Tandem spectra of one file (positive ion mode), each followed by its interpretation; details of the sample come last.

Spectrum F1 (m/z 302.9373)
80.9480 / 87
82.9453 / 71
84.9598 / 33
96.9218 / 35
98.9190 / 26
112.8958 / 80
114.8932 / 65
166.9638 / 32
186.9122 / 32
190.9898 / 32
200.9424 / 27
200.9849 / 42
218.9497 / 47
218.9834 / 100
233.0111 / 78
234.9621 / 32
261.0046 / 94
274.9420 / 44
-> Likely inorganic or metal-containing ion. Estimated probability 0.65. RT = 0.3 min

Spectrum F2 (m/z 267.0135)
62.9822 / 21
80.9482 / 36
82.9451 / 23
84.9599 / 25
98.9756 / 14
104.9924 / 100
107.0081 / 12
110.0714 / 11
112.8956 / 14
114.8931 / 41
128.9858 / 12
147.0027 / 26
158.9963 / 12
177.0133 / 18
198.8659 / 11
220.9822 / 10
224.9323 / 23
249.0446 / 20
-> Unknown. RT = 0.3 min

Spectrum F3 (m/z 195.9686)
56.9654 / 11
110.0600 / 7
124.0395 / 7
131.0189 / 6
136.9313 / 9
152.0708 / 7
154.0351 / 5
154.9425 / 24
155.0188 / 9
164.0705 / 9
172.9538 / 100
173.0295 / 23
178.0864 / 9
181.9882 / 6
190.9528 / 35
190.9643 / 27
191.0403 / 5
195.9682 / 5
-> Unassigned. RT = 0.4 min

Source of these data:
Source: Homo sapiens
Instrument: Q Exactive
Run details: method: C18 reverse phase, positive ESI, Q Exactive; time: day 13; clinical group: Staphylococcus aureus device infection; treatment: bacteriophage therapy with antibiotics; extract: ethanol-water (1:1); material: skin swab
Project: Bacteriophage
MassIVE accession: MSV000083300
